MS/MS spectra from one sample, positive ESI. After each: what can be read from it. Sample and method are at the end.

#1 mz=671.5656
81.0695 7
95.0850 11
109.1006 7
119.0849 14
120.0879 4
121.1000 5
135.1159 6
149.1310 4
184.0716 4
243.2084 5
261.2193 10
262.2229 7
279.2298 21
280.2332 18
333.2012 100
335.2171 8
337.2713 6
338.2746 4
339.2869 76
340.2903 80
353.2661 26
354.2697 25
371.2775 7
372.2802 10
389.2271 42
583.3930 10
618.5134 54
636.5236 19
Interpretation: Ion formula C39H76NO7+; adduct and structure open. The selected precursor is its M+1 isotope peak. The spectrum may be mixed. Retention time: 9.4 min. Energy setting: 27.

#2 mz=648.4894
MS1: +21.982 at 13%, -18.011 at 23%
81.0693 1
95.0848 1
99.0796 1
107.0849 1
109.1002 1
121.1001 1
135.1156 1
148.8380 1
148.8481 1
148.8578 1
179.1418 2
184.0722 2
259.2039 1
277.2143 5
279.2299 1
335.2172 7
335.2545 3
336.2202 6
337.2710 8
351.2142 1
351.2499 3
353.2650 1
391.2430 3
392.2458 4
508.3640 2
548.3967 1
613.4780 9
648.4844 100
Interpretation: Likely formula C37H68O7 ([M+Na]+, ion C37H68NaO7+). Class: Glycerolipids. The selected precursor is its M+1 isotope peak. Retention time: 9.4 min. Energy setting: 27.

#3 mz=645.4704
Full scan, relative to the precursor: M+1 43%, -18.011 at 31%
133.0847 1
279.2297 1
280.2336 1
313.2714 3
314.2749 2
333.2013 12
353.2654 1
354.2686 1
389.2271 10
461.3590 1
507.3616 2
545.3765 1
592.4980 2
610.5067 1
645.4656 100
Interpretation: Best ion formula, uncertain: C37H66NaO7+. Retention time: 9.5 min. Energy setting: 27.
Peak formulas, by exact mass: 645.4656 = precursor; 545.3765 = C31H54NaO6+ (loss of C6H12O); 507.3616 = C28H52NaO6+ (loss of C9H14O); 389.2271 = C21H34NaO5+; 333.2013 = C18H30NaO4+; 313.2714 = C19H37O3+; 279.2297 = C18H31O2+

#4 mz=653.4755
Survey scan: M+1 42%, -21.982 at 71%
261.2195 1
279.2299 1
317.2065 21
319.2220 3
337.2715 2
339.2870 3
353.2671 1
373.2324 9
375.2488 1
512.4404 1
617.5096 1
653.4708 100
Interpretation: Best ion formula, uncertain: C39H66NaO6+. Retention time: 9.5 min. Energy setting: 27.
Peak formulas, by exact mass: 653.4708 = precursor; 373.2324 = C21H34NaO4+; 353.2671 = C21H37O4+; 339.2870 = C21H39O3+; 337.2715 = C21H37O3+; 319.2220 = C18H32NaO3+; 317.2065 = C18H30NaO3+; 279.2299 = C18H31O2+

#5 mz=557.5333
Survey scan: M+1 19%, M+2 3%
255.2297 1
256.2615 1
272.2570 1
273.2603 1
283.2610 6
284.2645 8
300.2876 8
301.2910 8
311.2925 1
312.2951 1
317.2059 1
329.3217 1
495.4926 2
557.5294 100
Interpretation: Best ion formula, uncertain: C34H70NO4+. The selected precursor is its M+1 isotope peak. Retention time: 9.5 min. Energy setting: 27.

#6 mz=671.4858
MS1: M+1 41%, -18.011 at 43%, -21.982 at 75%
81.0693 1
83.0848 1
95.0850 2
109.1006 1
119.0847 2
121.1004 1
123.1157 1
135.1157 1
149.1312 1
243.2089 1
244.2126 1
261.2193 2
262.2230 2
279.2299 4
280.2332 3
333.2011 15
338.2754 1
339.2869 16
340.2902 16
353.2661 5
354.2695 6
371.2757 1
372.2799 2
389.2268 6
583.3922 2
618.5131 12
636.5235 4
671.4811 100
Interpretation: Best ion formula, uncertain: C39H68NaO7+. Retention time: 9.4 min. Energy setting: 27.
Peak formulas, by exact mass: 671.4811 = precursor; 583.3922 = C34H56NaO6+ (loss of C5H12O); 389.2268 = C21H34NaO5+; 353.2661 = C21H37O4+; 339.2869 = C21H39O3+; 333.2011 = C18H30NaO4+; 279.2299 = C18H31O2+; 261.2193 = C18H29O+; 243.2089 = C18H27+; 149.1312 = C11H17+; 135.1157 = C10H15+; 123.1157 = C9H15+; 121.1004 = C9H13+; 119.0847 = C9H11+; 109.1006 = C8H13+; 95.0850 = C7H11+; 83.0848 = C6H11+; 81.0693 = C6H9+

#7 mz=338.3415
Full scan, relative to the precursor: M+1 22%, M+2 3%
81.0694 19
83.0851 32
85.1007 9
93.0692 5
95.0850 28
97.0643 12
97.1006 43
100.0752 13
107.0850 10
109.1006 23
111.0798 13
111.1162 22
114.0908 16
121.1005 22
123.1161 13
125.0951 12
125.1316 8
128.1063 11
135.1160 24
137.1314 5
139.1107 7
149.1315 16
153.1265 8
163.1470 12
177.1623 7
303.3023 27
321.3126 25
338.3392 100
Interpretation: Likely formula C22H43NO ([M+H]+, ion C22H44NO+). Class: Fatty Acyls. Retention time: 9.4 min. Energy setting: 27.
Peak formulas, by exact mass: 338.3392 = precursor; 321.3126 = C22H41O+ (loss of NH3); 303.3023 = C22H39+ (loss of H2O + NH3); 177.1623 = C13H21+ (loss of C9H23NO); 163.1470 = C12H19+ (loss of C10H25NO); 153.1265 = C10H17O+ (loss of C12H27N); 149.1315 = C11H17+ (loss of C11H27NO); 139.1107 = C9H15O+ (loss of C13H29N); 137.1314 = C10H17+; 135.1160 = C10H15+; 128.1063 = C7H14NO+; 125.1316 = C9H17+; 125.0951 = C8H13O+; 123.1161 = C9H15+; 121.1005 = C9H13+; 114.0908 = C6H12NO+; 111.1162 = C8H15+; 111.0798 = C7H11O+; 109.1006 = C8H13+; 107.0850 = C8H11+; 100.0752 = C5H10NO+; 97.1006 = C7H13+; 97.0643 = C6H9O+; 95.0850 = C7H11+; 93.0692 = C7H9+; 85.1007 = C6H13+; 83.0851 = C6H11+; 81.0694 = C6H9+

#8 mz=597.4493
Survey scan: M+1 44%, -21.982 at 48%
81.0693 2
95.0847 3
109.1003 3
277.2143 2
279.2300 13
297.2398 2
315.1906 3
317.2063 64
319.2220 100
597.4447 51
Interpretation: Likely formula C36H62O5 ([M+Na]+, ion C36H62NaO5+). Another ion of the same compound would help confirm this. Retention time: 9.4 min. Energy setting: 27.
Peak formulas, by exact mass: 597.4447 = precursor; 319.2220 = C18H32NaO3+; 317.2063 = C18H30NaO3+; 279.2300 = C18H31O2+

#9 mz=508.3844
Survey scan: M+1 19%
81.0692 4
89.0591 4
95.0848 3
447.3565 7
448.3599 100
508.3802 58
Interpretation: Ion formula C32H52NaO3+; adduct and structure open. The selected precursor is its M+1 isotope peak. Retention time: 9.3 min. Energy setting: 27.

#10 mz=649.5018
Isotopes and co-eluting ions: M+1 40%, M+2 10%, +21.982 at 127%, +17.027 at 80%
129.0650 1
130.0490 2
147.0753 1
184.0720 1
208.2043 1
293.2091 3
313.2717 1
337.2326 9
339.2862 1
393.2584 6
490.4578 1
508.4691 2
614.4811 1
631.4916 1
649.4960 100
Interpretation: Fragments with one fitting formula: 147.0753 C5H11N2O3+, 130.0490 C5H8NO3+, 129.0650 C5H9N2O2+. Formula candidates: C34H69N2O9+ 0.21. Retention time: 9.4 min. Energy setting: 27.

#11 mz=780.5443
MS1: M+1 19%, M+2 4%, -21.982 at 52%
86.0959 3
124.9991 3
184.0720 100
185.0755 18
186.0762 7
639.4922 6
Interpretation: Likely the lipid PC 36:6 (C44H76NO8P, [M+H]+). The selected precursor is its M+2 isotope peak. Retention time: 9.4 min. Energy setting: 27.

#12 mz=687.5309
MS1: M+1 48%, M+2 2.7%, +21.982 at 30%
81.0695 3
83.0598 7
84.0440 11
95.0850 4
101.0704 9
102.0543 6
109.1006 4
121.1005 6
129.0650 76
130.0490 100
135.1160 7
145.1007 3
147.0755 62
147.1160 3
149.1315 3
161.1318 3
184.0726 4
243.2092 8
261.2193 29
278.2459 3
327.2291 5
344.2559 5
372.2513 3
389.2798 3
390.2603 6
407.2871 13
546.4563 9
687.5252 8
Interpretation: Tentatively CCCCCC=CCC=CCCCCCCCC(=O)OC(C)CCCC=CCC=CCCCCCCCC(=O)NC(CCC(N)=O)C(=O)O or a related isomer (C41H70N2O6, [M+H]+). Class: Carboxylic acids and derivatives. Retention time: 9.4 min. Energy setting: 27.
Peak formulas, by exact mass: 687.5252 = precursor; 407.2871 = C23H39N2O4+; 390.2603 = C23H36NO4+; 344.2559 = C22H34NO2+; 327.2291 = C22H31O2+; 261.2193 = C18H29O+; 243.2092 = C18H27+; 147.0755 = C5H11N2O3+; 135.1160 = C10H15+; 130.0490 = C5H8NO3+; 129.0650 = C5H9N2O2+; 121.1005 = C9H13+; 102.0543 = C4H8NO2+; 101.0704 = C4H9N2O+; 84.0440 = C4H6NO+; 83.0598 = C4H7N2+
Ranked candidates for C41H70N2O6 [M+H]+: CCCCCC=CCC=CCCCCCCCC(=O)OC(C)CCCC=CCC=CCCCCCCCC(=O)NC(CCC(N)=O)C(=O)O 0.29; CCCCCC=CCC=CCCCCCCCC(=O)OC(C=CCC=CCCCCC)CCCCCCC(=O)NC(CCC(N)=O)C(=O)O (in silico) 0.04; not listed 0.67

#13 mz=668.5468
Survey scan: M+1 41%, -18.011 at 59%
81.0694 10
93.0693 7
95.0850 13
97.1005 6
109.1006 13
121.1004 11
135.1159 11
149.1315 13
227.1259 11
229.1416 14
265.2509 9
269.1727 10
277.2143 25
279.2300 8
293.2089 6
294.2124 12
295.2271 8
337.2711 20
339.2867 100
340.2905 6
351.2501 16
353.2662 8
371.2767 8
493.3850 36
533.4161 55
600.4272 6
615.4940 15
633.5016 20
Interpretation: Best ion formula, uncertain: C39H74NO7+. Retention time: 9.4 min. Energy setting: 27.
Peak formulas, by exact mass: 615.4940 = C39H67O5+ (loss of 2 H2O + NH3); 493.3850 = C30H53O5+ (loss of C9H21NO2); 371.2767 = C21H39O5+; 353.2662 = C21H37O4+; 351.2501 = C21H35O4+; 339.2867 = C21H39O3+; 337.2711 = C21H37O3+; 293.2089 = C18H29O3+; 279.2300 = C18H31O2+; 277.2143 = C18H29O2+; 269.1727 = C15H25O4+; 265.2509 = C18H33O+; 229.1416 = C12H21O4+; 227.1259 = C12H19O4+; 149.1315 = C11H17+; 135.1159 = C10H15+; 121.1004 = C9H13+; 109.1006 = C8H13+; 97.1005 = C7H13+; 95.0850 = C7H11+; 93.0693 = C7H9+; 81.0694 = C6H9+

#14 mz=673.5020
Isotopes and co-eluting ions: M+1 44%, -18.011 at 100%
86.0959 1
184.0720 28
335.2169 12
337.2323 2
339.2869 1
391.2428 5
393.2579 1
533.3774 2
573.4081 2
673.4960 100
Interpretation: Formula candidates: C39H70NaO7+ 0.19. Retention time: 9.4 min. Energy setting: 27.

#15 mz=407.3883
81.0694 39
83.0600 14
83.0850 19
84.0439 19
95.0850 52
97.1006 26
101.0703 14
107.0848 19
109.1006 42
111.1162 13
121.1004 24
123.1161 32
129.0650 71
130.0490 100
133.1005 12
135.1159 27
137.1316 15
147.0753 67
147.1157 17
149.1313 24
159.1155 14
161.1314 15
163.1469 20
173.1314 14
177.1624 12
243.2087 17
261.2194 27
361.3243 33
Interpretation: Best ion formula, uncertain: C27H51O2+. The call may need more than this one scan. The spectrum may be mixed. Retention time: 9.4 min. Energy setting: 27.
Peak formulas, by exact mass: 177.1624 = C13H21+; 173.1314 = C13H17+; 163.1469 = C12H19+; 161.1314 = C12H17+; 159.1155 = C12H15+; 149.1313 = C11H17+; 147.1157 = C11H15+; 137.1316 = C10H17+; 135.1159 = C10H15+; 133.1005 = C10H13+; 123.1161 = C9H15+; 121.1004 = C9H13+; 111.1162 = C8H15+; 109.1006 = C8H13+; 107.0848 = C8H11+; 97.1006 = C7H13+; 95.0850 = C7H11+; 83.0850 = C6H11+; 81.0694 = C6H9+

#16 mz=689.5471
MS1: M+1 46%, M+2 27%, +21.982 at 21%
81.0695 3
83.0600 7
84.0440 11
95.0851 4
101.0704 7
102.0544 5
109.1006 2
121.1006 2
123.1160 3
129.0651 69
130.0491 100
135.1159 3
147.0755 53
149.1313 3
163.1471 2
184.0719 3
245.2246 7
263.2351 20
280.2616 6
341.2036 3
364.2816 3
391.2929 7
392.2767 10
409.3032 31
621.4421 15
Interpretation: Likely formula C41H72N2O6 ([M+H]+, ion C41H73N2O6+). Retention time: 9.5 min. Energy setting: 27.
Peak formulas, by exact mass: 409.3032 = C23H41N2O4+; 392.2767 = C23H38NO4+; 391.2929 = C23H39N2O3+; 280.2616 = C18H34NO+; 263.2351 = C18H31O+; 245.2246 = C18H29+; 147.0755 = C5H11N2O3+; 130.0491 = C5H8NO3+; 129.0651 = C5H9N2O2+; 102.0544 = C4H8NO2+; 101.0704 = C4H9N2O+; 84.0440 = C4H6NO+; 83.0600 = C4H7N2+
Ranked candidates for C41H72N2O6 [M+H]+: CCCCCC=CCC=CCCCCCCCC(=O)OC(CC=CCCCCCCCC(=O)NC(CCC(N)=O)C(=O)O)CCCCCC (in silico) 0.09; CCCCCC=CCC=CCCCCCCCC(=O)OC(C=CCCCCCCCC)CCCCCCC(=O)NC(CCC(N)=O)C(=O)O (in silico) 0.03; not listed 0.88

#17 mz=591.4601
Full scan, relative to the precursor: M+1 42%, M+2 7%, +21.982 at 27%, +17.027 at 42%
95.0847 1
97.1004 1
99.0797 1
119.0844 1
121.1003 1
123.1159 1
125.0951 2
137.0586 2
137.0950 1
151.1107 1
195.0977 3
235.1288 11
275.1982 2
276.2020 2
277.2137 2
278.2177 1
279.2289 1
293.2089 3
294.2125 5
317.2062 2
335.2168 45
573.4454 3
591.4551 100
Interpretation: Likely formula C34H64O6 ([M+Na]+, ion C34H64NaO6+). Class: Fatty Acyls. Another ion of the same compound would help confirm this. Retention time: 9.4 min. Energy setting: 27.
Peak formulas, by exact mass: 591.4551 = precursor; 573.4454 = C34H62NaO5+ (loss of H2O); 335.2168 = C18H32NaO4+; 317.2062 = C18H30NaO3+; 293.2089 = C18H29O3+; 277.2137 = C18H29O2+; 275.1982 = C18H27O2+; 235.1288 = C12H20NaO3+; 195.0977 = C9H16NaO3+; 137.0586 = C8H9O2+

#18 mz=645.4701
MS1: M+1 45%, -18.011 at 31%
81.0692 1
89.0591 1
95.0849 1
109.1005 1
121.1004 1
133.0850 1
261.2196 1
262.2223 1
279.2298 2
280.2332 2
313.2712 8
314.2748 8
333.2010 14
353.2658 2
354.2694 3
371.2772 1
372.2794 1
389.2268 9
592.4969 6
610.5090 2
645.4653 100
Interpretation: Best ion formula, uncertain: C37H66NaO7+. Retention time: 9.4 min. Energy setting: 27.
Peak formulas, by exact mass: 645.4653 = precursor; 389.2268 = C21H34NaO5+; 371.2772 = C21H39O5+; 353.2658 = C21H37O4+; 333.2010 = C18H30NaO4+; 313.2712 = C19H37O3+; 279.2298 = C18H31O2+; 261.2196 = C18H29O+; 121.1004 = C9H13+; 109.1005 = C8H13+; 95.0849 = C7H11+; 81.0692 = C6H9+

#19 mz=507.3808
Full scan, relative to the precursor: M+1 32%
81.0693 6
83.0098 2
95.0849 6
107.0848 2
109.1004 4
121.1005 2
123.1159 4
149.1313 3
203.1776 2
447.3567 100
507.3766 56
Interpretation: Likely formula C32H52O3 ([M+Na]+, ion C32H52NaO3+). Class: Prenol lipids. Retention time: 9.5 min. Energy setting: 27.
Peak formulas, by exact mass: 507.3766 = precursor; 447.3567 = C30H48NaO+ (loss of C2H4O2); 109.1004 = C8H13+; 95.0849 = C7H11+; 81.0693 = C6H9+

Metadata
Source: Helicoverpa armigera
Acquired on: Thermo Fusion Tribrid Orbitrap
Study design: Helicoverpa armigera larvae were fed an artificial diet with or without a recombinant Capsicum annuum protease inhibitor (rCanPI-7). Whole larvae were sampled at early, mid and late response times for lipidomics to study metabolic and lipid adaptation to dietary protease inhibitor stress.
Sample: medium: artificial diet; method: positive mode; time: early response (0.5-6 h); material: whole larvae; treatment: artificial diet (control)
Dataset: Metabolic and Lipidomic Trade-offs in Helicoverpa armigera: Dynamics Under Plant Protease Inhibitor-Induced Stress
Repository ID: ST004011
